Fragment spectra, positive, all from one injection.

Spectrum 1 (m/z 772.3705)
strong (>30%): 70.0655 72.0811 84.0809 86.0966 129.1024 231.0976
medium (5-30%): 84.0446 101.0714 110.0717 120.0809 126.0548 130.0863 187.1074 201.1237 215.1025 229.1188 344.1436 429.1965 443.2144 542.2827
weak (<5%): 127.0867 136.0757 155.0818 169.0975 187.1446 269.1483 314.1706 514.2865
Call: By mass alone: 129.1024 C6H13N2O+, 120.0809 C8H10N+, 110.0717 C5H8N3+, 86.0966 C5H12N+, 84.0809 C5H10N+, 84.0446 C4H6NO+, 72.0811 C4H10N+, 70.0655 C4H8N+. It comes off at 172 s.

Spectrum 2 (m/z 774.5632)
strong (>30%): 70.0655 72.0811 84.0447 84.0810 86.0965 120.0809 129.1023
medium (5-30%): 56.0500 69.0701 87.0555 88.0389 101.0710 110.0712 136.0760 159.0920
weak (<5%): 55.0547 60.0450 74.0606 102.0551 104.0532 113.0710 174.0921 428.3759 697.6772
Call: By mass alone: 136.0760 C8H10NO+, 129.1023 C6H13N2O+, 120.0809 C8H10N+, 86.0965 C5H12N+, 84.0810 C5H10N+, 84.0447 C4H6NO+, 72.0811 C4H10N+, 70.0655 C4H8N+. It comes off at 280 s.

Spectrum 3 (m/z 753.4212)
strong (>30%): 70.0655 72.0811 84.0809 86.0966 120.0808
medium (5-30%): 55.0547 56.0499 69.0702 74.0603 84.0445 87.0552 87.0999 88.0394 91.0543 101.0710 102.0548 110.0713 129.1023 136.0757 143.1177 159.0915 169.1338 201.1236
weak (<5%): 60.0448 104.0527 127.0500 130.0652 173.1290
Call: By mass alone: 136.0757 C8H10NO+, 129.1023 C6H13N2O+, 120.0808 C8H10N+, 86.0966 C5H12N+, 84.0809 C5H10N+, 84.0445 C4H6NO+, 72.0811 C4H10N+, 70.0655 C4H8N+. It comes off at 277 s.

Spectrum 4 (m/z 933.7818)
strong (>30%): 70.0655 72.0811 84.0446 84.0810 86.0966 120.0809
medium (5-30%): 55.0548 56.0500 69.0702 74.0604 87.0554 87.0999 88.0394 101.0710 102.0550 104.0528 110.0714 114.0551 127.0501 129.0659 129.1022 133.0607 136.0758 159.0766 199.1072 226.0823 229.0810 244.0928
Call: By mass alone: 136.0758 C8H10NO+, 129.1022 C6H13N2O+, 120.0809 C8H10N+, 86.0966 C5H12N+, 84.0810 C5H10N+, 84.0446 C4H6NO+, 72.0811 C4H10N+, 70.0655 C4H8N+. It comes off at 283 s.

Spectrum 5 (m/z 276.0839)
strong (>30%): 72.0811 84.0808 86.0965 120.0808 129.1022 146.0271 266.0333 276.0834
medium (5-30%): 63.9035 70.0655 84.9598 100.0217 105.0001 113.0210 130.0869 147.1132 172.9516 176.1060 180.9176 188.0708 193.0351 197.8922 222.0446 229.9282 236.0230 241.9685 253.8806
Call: By mass alone: 130.0869 C6H12NO2+, 129.1022 C6H13N2O+, 120.0808 C8H10N+, 86.0965 C5H12N+, 84.0808 C5H10N+, 72.0811 C4H10N+, 70.0655 C4H8N+. Formula candidates: C10H18N3O2S2+ (65% of fragment height). It comes off at 88 s.

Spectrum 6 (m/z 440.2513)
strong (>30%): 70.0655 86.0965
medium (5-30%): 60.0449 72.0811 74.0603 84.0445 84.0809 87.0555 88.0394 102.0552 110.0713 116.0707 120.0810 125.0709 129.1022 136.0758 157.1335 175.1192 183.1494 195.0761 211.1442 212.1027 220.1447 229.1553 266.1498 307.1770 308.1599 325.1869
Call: By mass alone: 129.1022 C6H13N2O+, 120.0810 C8H10N+, 116.0707 C5H10NO2+, 110.0713 C5H8N3+, 86.0965 C5H12N+, 84.0809 C5H10N+, 72.0811 C4H10N+, 70.0655 C4H8N+. It comes off at 141 s.

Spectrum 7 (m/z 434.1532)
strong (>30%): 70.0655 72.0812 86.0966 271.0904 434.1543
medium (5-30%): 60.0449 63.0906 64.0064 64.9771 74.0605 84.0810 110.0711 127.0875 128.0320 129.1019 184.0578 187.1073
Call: Peaks explained: 271.0904 C9H16N2NaO6+, 129.1019 C6H13N2O+, 128.0320 C3H7NNaO3+, 86.0966 C5H12N+, 72.0812 C4H10N+, 70.0655 C4H8N+. Best ion formula, uncertain: C18H25N3NaO8+. (p = 0.65). It comes off at 80 s.

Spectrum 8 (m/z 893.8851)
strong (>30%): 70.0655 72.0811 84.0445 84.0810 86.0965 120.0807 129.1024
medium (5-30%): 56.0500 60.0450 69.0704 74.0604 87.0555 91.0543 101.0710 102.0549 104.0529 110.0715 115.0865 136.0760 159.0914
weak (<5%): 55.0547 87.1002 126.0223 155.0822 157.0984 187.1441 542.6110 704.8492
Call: By mass alone: 136.0760 C8H10NO+, 129.1024 C6H13N2O+, 120.0807 C8H10N+, 86.0965 C5H12N+, 84.0810 C5H10N+, 84.0445 C4H6NO+, 72.0811 C4H10N+, 70.0655 C4H8N+. It comes off at 245 s.

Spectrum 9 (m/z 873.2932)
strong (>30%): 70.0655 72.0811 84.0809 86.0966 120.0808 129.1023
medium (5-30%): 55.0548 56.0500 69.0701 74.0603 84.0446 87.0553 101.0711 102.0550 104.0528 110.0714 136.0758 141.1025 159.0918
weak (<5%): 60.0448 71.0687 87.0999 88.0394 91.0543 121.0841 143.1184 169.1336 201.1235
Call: By mass alone: 136.0758 C8H10NO+, 129.1023 C6H13N2O+, 120.0808 C8H10N+, 86.0966 C5H12N+, 84.0809 C5H10N+, 84.0446 C4H6NO+, 72.0811 C4H10N+, 70.0655 C4H8N+. It comes off at 277 s.

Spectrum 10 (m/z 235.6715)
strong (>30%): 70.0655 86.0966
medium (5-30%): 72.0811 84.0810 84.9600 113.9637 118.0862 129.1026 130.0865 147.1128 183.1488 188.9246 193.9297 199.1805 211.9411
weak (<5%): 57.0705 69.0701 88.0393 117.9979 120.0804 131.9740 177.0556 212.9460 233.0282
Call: No annotation. It comes off at 65 s.

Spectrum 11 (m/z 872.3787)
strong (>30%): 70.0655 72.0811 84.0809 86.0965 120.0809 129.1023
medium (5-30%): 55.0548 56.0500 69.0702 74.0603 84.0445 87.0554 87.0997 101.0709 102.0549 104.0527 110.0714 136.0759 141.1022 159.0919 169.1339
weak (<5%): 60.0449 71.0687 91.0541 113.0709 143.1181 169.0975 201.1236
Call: By mass alone: 136.0759 C8H10NO+, 129.1023 C6H13N2O+, 120.0809 C8H10N+, 86.0965 C5H12N+, 84.0809 C5H10N+, 84.0445 C4H6NO+, 72.0811 C4H10N+, 70.0655 C4H8N+. It comes off at 277 s.

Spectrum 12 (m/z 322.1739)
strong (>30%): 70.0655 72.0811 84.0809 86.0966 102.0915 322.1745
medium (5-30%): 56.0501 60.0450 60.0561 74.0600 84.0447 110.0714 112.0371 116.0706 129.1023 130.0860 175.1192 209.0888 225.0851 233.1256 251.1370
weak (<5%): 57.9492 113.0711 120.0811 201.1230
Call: Tentatively Ala-Pro-Ile, CCC(C)C(NC(=O)C1CCCN1C(=O)C(C)N)C(=O)O or a related isomer (C14H25N3O4, [M+Na]+). This ion alone may not settle the call. (p = 0.51). It comes off at 49 s.

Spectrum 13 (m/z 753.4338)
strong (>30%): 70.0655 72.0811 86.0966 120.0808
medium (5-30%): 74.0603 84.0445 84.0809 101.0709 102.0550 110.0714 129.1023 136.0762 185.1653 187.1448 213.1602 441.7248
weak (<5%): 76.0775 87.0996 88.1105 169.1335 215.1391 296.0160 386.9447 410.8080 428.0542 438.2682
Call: By mass alone: 129.1023 C6H13N2O+, 120.0808 C8H10N+, 110.0714 C5H8N3+, 86.0966 C5H12N+, 84.0809 C5H10N+, 84.0445 C4H6NO+, 72.0811 C4H10N+, 70.0655 C4H8N+. It comes off at 233 s.

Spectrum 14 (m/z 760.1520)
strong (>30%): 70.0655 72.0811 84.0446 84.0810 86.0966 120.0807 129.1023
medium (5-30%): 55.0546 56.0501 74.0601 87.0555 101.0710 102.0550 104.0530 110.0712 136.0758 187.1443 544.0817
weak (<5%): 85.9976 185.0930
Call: By mass alone: 136.0758 C8H10NO+, 129.1023 C6H13N2O+, 120.0807 C8H10N+, 86.0966 C5H12N+, 84.0810 C5H10N+, 84.0446 C4H6NO+, 72.0811 C4H10N+, 70.0655 C4H8N+. It comes off at 220 s.

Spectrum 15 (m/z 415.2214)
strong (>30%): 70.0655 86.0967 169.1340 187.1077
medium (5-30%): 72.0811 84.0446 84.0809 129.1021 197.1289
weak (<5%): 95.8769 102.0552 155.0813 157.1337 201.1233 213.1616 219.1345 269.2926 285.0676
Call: By mass alone: 169.1340 C9H17N2O+, 129.1021 C6H13N2O+, 86.0967 C5H12N+, 84.0809 C5H10N+, 84.0446 C4H6NO+, 72.0811 C4H10N+, 70.0655 C4H8N+. Formula candidates: C23H31N2O5+ (88% of fragment height). It comes off at 85 s.

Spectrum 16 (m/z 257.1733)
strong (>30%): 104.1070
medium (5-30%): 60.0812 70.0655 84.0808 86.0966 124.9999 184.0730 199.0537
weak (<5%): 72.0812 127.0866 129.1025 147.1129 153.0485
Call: By mass alone: 104.1070 C5H14NO+, 86.0966 C5H12N+, 84.0808 C5H10N+, 70.0655 C4H8N+, 60.0812 C3H10N+. It comes off at 42 s.

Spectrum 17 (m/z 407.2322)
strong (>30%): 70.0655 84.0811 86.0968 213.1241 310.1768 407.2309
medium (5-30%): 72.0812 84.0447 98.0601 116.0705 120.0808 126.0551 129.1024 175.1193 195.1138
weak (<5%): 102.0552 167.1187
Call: By mass alone: 129.1024 C6H13N2O+, 126.0551 C6H8NO2+, 116.0705 C5H10NO2+, 98.0601 C5H8NO+, 86.0968 C5H12N+, 84.0811 C5H10N+, 72.0812 C4H10N+, 70.0655 C4H8N+. Formula candidates: C25H31N2O3+ (84% of fragment height). It comes off at 63 s.

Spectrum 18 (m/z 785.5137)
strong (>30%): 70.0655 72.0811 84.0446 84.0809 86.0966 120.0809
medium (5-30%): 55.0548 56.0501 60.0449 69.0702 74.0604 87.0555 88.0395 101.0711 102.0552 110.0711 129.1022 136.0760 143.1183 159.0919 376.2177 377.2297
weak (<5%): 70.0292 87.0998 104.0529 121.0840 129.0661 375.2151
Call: By mass alone: 136.0760 C8H10NO+, 129.1022 C6H13N2O+, 120.0809 C8H10N+, 86.0966 C5H12N+, 84.0809 C5H10N+, 84.0446 C4H6NO+, 72.0811 C4H10N+, 70.0655 C4H8N+. It comes off at 279 s.

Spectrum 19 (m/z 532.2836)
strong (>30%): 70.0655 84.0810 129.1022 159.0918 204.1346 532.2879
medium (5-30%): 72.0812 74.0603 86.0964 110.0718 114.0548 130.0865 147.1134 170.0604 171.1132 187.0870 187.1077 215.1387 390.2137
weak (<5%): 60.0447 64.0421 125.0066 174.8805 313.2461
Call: By mass alone: 159.0918 C10H11N2+, 147.1134 C6H15N2O2+, 130.0865 C6H12NO2+, 129.1022 C6H13N2O+, 86.0964 C5H12N+, 84.0810 C5H10N+, 72.0812 C4H10N+, 70.0655 C4H8N+. Formula candidates: C28H42N3O5S+ (97% of fragment height). It comes off at 44 s.
